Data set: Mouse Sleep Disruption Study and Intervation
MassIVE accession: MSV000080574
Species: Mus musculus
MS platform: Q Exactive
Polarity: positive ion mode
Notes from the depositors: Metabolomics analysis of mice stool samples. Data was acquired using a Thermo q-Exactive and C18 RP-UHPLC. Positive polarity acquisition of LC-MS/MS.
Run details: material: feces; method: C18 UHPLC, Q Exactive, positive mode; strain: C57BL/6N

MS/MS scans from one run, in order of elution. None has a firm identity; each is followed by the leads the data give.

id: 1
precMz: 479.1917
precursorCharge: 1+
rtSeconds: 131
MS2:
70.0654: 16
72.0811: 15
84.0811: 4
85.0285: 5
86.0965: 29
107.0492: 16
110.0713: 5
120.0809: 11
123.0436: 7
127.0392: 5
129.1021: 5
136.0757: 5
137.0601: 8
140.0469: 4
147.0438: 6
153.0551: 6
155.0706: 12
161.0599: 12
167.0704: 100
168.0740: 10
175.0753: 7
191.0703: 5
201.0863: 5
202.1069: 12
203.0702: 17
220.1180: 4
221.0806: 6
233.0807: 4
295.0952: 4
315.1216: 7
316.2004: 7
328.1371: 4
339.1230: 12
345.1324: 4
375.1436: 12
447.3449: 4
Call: Low-mass fragments fit 155.0706 C8H11O3+, 153.0551 C8H9O3+, 120.0809 C8H10N+, 86.0965 C5H12N+, 85.0285 C4H5O2+, 72.0811 C4H10N+, 70.0654 C4H8N+. Formula candidates: C25H27N4O6+ (score 0.15, explains 96%). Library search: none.

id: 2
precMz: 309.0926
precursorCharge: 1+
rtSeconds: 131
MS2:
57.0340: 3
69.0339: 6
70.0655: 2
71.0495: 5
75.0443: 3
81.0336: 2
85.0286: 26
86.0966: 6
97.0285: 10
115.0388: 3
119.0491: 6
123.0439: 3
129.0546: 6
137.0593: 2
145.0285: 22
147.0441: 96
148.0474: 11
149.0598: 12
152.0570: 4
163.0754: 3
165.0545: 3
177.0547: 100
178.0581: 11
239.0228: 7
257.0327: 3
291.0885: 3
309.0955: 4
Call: Low-mass fragments fit 97.0285 C5H5O2+, 86.0966 C5H12N+, 85.0286 C4H5O2+, 69.0339 C4H5O+. Formula: undetermined. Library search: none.

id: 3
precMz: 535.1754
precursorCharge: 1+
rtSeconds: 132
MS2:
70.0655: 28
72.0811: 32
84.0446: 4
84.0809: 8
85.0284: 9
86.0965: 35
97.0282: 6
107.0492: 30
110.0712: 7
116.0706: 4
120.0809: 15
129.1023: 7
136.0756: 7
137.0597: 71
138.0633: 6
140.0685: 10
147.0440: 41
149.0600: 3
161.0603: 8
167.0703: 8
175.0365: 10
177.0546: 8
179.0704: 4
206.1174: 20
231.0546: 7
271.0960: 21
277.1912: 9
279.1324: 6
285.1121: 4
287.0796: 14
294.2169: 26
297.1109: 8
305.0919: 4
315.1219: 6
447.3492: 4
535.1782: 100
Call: Low-mass fragments fit 120.0809 C8H10N+, 116.0706 C5H10NO2+, 110.0712 C5H8N3+, 107.0492 C7H7O+, 86.0965 C5H12N+, 85.0284 C4H5O2+, 84.0809 C5H10N+, 84.0446 C4H6NO+, 72.0811 C4H10N+, 70.0655 C4H8N+. Formula: undetermined. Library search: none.

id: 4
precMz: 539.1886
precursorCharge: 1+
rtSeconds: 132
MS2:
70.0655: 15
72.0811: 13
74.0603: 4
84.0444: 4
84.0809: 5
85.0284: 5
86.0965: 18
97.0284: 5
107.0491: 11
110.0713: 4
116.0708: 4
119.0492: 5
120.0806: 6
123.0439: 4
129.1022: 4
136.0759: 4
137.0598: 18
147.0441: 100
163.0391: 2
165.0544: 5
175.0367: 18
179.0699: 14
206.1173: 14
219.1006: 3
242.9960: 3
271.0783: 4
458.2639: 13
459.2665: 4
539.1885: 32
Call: Low-mass fragments fit 120.0806 C8H10N+, 86.0965 C5H12N+, 84.0809 C5H10N+, 72.0811 C4H10N+, 70.0655 C4H8N+. Formula: undetermined. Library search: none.

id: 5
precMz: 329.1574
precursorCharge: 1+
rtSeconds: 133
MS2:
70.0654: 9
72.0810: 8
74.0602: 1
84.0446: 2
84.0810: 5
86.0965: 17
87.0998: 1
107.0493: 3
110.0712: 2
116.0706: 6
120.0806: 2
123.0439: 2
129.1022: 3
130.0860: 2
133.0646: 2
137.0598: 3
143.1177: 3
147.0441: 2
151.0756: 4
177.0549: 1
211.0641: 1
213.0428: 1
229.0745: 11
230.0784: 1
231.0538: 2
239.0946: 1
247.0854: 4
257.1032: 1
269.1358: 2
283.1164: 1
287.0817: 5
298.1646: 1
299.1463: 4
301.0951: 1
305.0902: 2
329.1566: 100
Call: Precursor loses CH2O to 299.1463, C2H4O2 to 269.1358. Low-mass fragments fit 120.0806 C8H10N+, 116.0706 C5H10NO2+, 107.0493 C7H7O+, 86.0965 C5H12N+, 84.0810 C5H10N+, 84.0446 C4H6NO+, 72.0810 C4H10N+, 70.0654 C4H8N+. Formula: undetermined. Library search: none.

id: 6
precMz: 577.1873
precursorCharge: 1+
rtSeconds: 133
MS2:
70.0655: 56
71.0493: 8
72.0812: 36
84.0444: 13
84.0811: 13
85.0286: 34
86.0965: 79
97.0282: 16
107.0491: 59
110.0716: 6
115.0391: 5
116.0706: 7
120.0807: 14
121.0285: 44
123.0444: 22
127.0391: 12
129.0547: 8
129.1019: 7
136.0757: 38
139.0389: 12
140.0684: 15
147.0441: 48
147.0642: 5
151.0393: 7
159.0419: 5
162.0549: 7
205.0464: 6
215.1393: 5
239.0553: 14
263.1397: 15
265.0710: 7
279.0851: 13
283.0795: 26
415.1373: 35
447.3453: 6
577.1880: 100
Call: Low-mass fragments fit 129.0547 C6H9O3+, 127.0391 C6H7O3+, 123.0444 C7H7O2+, 120.0807 C8H10N+, 116.0706 C5H10NO2+, 115.0391 C5H7O3+, 86.0965 C5H12N+, 85.0286 C4H5O2+, 84.0811 C5H10N+, 84.0444 C4H6NO+, 72.0812 C4H10N+, 71.0493 C4H7O+, 70.0655 C4H8N+. Formula: undetermined. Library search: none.

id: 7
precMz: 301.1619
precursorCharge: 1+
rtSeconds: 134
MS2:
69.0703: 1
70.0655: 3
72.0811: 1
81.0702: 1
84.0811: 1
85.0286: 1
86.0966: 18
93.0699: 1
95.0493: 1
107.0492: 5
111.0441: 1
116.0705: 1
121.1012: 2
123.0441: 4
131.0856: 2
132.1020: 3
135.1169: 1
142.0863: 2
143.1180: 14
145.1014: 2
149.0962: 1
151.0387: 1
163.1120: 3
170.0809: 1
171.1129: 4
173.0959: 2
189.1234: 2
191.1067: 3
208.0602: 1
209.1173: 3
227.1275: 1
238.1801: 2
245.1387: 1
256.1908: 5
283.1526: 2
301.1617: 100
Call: Low-mass fragments fit 163.1120 C11H15O+, 149.0962 C10H13O+, 145.1014 C11H13+, 143.1180 C7H15N2O+, 142.0863 C7H12NO2+, 135.1169 C10H15+, 132.1020 C6H14NO2+, 131.0856 C10H11+, 121.1012 C9H13+, 116.0705 C5H10NO2+, 95.0493 C6H7O+, 93.0699 C7H9+, 86.0966 C5H12N+, 84.0811 C5H10N+, 81.0702 C6H9+, 72.0811 C4H10N+, 70.0655 C4H8N+, 69.0703 C5H9+. Formula candidates: C11H21N6O4+ (score 0.17, explains 77%). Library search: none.

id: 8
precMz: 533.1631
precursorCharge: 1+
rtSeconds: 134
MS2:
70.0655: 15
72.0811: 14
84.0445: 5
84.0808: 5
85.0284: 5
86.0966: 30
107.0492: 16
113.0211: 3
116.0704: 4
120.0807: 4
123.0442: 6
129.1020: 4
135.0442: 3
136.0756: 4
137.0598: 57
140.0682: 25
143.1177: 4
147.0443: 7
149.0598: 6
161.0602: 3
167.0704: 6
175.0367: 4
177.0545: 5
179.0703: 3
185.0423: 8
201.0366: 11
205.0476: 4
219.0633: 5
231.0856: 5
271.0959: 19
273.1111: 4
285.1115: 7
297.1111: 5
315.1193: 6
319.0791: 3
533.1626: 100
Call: Low-mass fragments fit 123.0442 C7H7O2+, 120.0807 C8H10N+, 116.0704 C5H10NO2+, 107.0492 C7H7O+, 86.0966 C5H12N+, 85.0284 C4H5O2+, 84.0808 C5H10N+, 84.0445 C4H6NO+, 72.0811 C4H10N+, 70.0655 C4H8N+. Formula: undetermined. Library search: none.
